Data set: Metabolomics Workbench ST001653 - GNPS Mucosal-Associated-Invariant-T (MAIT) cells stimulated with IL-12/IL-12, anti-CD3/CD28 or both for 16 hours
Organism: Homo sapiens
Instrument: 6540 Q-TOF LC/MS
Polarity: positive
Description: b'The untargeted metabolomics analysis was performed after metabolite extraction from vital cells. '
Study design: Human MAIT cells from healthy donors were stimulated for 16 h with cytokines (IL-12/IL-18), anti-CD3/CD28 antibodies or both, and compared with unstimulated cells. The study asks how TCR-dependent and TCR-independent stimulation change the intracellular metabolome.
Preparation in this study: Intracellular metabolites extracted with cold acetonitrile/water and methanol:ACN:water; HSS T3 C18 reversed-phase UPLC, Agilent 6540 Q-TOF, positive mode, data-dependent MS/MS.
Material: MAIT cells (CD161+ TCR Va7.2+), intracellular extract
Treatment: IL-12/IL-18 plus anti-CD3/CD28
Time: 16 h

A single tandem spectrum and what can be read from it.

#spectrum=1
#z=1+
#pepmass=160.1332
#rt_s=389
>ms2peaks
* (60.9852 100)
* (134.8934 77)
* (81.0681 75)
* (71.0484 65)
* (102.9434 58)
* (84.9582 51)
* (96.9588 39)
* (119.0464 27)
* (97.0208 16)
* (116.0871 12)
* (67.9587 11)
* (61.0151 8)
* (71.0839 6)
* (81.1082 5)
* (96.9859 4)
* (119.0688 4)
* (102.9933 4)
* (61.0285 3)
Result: Best ion formula, uncertain: C8H18NO2+. Much of the strong signal is not assigned to this ion.
